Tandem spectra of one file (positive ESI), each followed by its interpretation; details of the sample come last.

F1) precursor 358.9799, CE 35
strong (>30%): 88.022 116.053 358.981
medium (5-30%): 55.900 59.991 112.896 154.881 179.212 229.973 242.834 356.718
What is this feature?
Probably not a sample metabolite as such: aluminium adduct ion, AlC15H8O7S+. tR 21.1 min.

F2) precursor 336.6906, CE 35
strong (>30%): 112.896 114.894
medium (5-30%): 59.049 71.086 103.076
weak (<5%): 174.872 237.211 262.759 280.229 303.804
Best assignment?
Reads as inorganic or metal-containing ion. tR 21.1 min.

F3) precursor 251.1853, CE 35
strong (>30%): 59.050 [C3H7O+]
medium (5-30%): 55.954 57.034 [C3H5O+] 117.091 [C6H13O2+] 176.876 217.278 227.752
weak (<5%): 66.993
Annotation?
Tentatively Tetrapropylene glycol, CC(O)COC(C)COC(C)COC(C)CO (C12H26O5, [M+H]+). Likely class: Organooxygen compounds. tR 21.1 min.
Structure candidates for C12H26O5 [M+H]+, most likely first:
Tetrapropylene glycol, CC(O)COC(C)COC(C)COC(C)CO, p=53%
CC(O)COC(C)COCC(C)OCC(C)O, p=6%
1-[2-[2-(2-hydroxypropoxy)propoxy]propoxy]propan-2-ol, CC(O)COCC(C)OCC(C)OCC(C)O, p=5%
CC(O)COCC(C)OC(C)COCC(C)O, p=5%
3-[3-[3-(3-hydroxypropoxy)propoxy]propoxy]propan-1-ol, OCCCOCCCOCCCOCCCO, p=5%
other, p=26%

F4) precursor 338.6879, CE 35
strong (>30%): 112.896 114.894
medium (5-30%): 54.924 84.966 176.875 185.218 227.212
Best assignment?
Reads as inorganic or metal-containing ion. This scan alone may not settle the call. tR 21.1 min.

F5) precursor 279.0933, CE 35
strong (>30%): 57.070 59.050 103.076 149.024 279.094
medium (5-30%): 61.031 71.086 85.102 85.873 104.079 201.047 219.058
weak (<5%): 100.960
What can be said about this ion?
Tentative composition C18H16OP+. The spectrum may be mixed. tR 21.1 min.

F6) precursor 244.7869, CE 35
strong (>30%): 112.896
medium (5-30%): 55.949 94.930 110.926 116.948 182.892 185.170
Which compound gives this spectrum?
Reads as inorganic or metal-containing ion. This scan alone may not settle the call. tR 21.1 min.

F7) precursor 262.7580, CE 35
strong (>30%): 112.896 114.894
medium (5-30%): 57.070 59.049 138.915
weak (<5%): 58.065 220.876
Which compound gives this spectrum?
Reads as inorganic or metal-containing ion. This scan alone may not settle the call. tR 21.1 min.

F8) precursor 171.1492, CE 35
strong (>30%): 55.054 [C4H7+] 72.045 [C3H6NO+ (loss of C6H13N)] 89.071 [C3H9N2O+ (loss of C6H10)] 171.149 [precursor]
medium (5-30%): 50.072 63.019 71.940 94.930 112.896 115.975
What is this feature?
Tentatively 3-Cyclohexyl-1,1-dimethylurea, CN(C)C(=O)NC1CCCCC1 (C9H18N2O, [M+H]+). tR 21.1 min.
Structure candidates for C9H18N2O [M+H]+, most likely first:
3-Cyclohexyl-1,1-dimethylurea, CN(C)C(=O)NC1CCCCC1, p=59%
N,N,4,4,6-pentamethyl-5,6-dihydro-1,3-oxazin-2-amine, CC1CC(C)(C)N=C(N(C)C)O1, p=5%
other, p=36%

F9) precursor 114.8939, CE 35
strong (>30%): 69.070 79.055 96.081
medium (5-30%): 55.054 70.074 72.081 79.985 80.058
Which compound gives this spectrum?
No confident match or formula. tR 21.1 min.

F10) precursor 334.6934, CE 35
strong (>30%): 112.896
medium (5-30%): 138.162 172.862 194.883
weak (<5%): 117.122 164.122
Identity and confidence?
Reads as inorganic or metal-containing ion. tR 21.1 min.

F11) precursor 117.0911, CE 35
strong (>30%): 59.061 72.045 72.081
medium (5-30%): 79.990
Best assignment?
Ion C6H13O2+, likely [M+H]+ of C6H12O2; structure open. Much of the strong signal is not assigned to this ion. tR 21.1 min.

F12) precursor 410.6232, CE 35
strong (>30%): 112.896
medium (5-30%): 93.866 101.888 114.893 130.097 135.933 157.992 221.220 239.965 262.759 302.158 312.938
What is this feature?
Reads as inorganic or metal-containing ion. This scan alone may not settle the call. tR 21.1 min.

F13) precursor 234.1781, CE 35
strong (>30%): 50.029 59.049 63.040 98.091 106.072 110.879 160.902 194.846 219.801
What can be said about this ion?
Tentative composition C12H25O4+. What was isolated is the M+1 isotope of that ion. tR 21.1 min.

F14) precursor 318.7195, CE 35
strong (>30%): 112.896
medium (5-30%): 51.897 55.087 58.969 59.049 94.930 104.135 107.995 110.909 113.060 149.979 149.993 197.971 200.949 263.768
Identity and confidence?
Reads as inorganic or metal-containing ion. The spectrum may be mixed. tR 21.1 min.

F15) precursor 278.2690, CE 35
strong (>30%): 57.070 [C4H9+] 59.050 [C3H7O+] 103.076 [C5H11O2+]
medium (5-30%): 71.086 [C5H11+] 85.102 [C6H13+] 121.086 [C5H13O3+] 219.058
Which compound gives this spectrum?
[M+NH4]+ of C15H32O3; a weak lead is 1-[2-(2-methoxyethoxy)ethoxy]decane, CCCCCCCCCCOCCOCCOC or something close to it. Likely class: Organooxygen compounds. tR 21.1 min.
Structure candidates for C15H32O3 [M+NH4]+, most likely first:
1-[2-(2-methoxyethoxy)ethoxy]decane, CCCCCCCCCCOCCOCCOC, p=52%
2-(1-decoxypropan-2-yloxy)ethanol, CCCCCCCCCCOCC(C)OCCO, p=4%
other, p=44%

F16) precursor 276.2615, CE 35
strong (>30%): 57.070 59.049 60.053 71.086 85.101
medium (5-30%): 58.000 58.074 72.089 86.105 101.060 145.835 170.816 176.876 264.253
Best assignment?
Ion C16H35O3+, likely [M+H]+ of C16H34O3; structure open. What was isolated is the M+1 isotope of that ion. tR 21.2 min.

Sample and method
Species: Vibrio cholerae
Mass spectrometer: Thermo Fusion Orbitrap
Sample: material: bacterial cells; strain: N16961 background; method: hilic pos; factor: mutanat; sample source: Bacterial origin
Data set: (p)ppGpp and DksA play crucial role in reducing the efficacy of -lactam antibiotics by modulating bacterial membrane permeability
